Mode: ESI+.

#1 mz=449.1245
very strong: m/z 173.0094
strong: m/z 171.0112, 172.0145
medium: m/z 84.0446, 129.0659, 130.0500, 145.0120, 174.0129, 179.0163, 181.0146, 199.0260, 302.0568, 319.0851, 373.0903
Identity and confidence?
Fragments with one fitting formula: 130.0500 C5H8NO3+, 129.0659 C5H9N2O2+, 84.0446 C4H6NO+. No formula scored well. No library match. RT 1.5 min.

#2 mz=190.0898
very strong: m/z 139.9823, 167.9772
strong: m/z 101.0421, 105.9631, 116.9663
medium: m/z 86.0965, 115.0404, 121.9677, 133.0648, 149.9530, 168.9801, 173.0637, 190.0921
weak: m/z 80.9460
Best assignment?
Tentative composition C8H16NO2S+. The call may need more than this one scan. Some main peaks are unassigned, so the spectrum may be mixed. RT 1.5 min.

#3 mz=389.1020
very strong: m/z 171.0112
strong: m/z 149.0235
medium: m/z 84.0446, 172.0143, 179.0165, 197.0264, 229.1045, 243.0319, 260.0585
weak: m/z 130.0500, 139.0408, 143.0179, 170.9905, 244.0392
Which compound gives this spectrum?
Neutral losses: C5H7NO3 to 260.0585. Fragments with one fitting formula: 84.0446 C4H6NO+. Formula candidates: C15H21N2O8S+ (100% of fragment height). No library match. RT 1.5 min.

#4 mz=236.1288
very strong: m/z 120.0810 [C8H10N+], 177.0547 [C10H9O3+], 180.1019 [C10H14NO2+], 236.1280 [C13H18NO3+ (precursor)]
strong: m/z 178.0525, 196.0634, 213.9234
medium: m/z 84.9605, 147.0455, 149.0616, 162.0568, 172.9544, 172.9791, 230.9611
Annotation?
Likely formula C13H17NO3 ([M+H]+, ion C13H18NO3+). Estimated probability 0.82. RT 1.5 min.
Possible structures for C13H17NO3 [M+H]+ (probability): Phe-C4:0, CCCC(=O)NC(Cc1ccccc1)C(=O)O 13%; methyl (2S)-3-phenyl-2-(propanoylamino)propanoate, CCC(=O)NC(Cc1ccccc1)C(=O)OC 5%; other 82%

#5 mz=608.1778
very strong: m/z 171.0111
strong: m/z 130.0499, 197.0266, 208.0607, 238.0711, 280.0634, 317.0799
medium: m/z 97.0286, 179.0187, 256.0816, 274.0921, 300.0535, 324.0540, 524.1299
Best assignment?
Fragments with one fitting formula: 130.0499 C5H8NO3+. No formula scored well. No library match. RT 1.5 min.

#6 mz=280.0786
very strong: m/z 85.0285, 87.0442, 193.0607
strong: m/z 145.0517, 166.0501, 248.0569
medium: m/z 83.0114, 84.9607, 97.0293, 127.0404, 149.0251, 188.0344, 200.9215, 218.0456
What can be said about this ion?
Fragments with one fitting formula: 97.0293 C5H5O2+, 87.0442 C4H7O2+, 85.0285 C4H5O2+. No formula scored well. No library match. RT 1.6 min.

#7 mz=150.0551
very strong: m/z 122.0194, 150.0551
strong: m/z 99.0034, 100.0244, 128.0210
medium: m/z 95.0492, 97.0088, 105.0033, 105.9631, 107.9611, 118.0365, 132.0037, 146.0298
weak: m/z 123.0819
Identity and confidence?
Tentative composition C8H8NO2+. The call may need more than this one scan. Some main peaks are unassigned, so the spectrum may be mixed. RT 1.6 min.

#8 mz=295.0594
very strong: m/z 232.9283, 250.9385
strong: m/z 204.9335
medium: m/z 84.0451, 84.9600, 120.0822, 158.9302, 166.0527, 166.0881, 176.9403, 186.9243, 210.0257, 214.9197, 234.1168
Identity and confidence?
Reads as inorganic or metal-containing ion. Estimated probability 0.80. RT 1.6 min.

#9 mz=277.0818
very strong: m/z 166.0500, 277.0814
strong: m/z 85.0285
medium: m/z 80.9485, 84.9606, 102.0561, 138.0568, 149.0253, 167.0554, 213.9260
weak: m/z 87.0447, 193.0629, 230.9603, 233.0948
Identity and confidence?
Formula candidates: C13H13N2O5+ (48% of fragment height). The first would be C13H12N2O5 as [M+H]+. If C13H13N2O5+: fragments: 166.0500 C8H8NO3+, 102.0561 C4H8NO2+, 87.0447 C4H7O2+, 85.0285 C4H5O2+. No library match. RT 1.6 min.

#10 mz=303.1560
very strong: m/z 166.0500 [C8H8NO3+]
medium: m/z 86.0974 [C5H12N+], 167.0537, 173.1288 [C8H17N2O2+]
weak: m/z 90.9775, 95.0497, 123.0449, 166.0883
Identity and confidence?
Tentative composition C13H23N2O6+. This scan alone may not settle the call. Estimated probability 0.72. RT 1.6 min.

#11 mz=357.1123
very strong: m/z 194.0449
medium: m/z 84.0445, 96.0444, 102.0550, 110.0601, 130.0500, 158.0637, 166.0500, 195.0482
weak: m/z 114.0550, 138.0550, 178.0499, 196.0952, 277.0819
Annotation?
Fragments with one fitting formula: 130.0500 C5H8NO3+, 102.0550 C4H8NO2+, 84.0445 C4H6NO+. Formula candidates: C15H21N2O6S+ (98% of fragment height). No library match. RT 1.7 min.

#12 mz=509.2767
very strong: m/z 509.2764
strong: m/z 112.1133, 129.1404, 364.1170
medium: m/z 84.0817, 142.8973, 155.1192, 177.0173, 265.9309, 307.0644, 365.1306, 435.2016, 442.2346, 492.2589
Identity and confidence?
The ion is C28H37N4O5+. This scan alone may not settle the call. RT 1.7 min.

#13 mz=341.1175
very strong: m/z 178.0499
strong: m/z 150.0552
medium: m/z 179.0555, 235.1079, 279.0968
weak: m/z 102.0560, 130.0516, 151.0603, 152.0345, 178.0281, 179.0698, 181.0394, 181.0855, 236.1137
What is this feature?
Formula candidates: C15H21N2O5S+ (87% of fragment height). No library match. RT 1.7 min.

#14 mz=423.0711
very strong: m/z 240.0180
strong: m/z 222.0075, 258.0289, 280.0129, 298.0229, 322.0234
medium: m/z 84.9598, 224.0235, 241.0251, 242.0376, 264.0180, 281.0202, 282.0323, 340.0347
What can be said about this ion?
Formula candidates: C14H19N2O11S+ (93% of fragment height). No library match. RT 1.7 min.

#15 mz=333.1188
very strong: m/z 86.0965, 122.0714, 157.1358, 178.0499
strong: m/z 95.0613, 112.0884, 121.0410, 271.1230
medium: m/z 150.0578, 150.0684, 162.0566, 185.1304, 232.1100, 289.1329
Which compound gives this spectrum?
Fragments with one fitting formula: 95.0613 C5H7N2+, 86.0965 C5H12N+. No formula scored well. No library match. RT 1.8 min.

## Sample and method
Organism: Zea mays with Bacillus subtilis
MS platform: Q-Exactive
Preparation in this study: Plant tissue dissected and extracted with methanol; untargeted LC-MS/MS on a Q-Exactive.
Sample: treatment: Bacillus subtilis inoculation; material: corn plant tissue; extract: methanol
Title: Corn-Bacillus Interaction V
MassIVE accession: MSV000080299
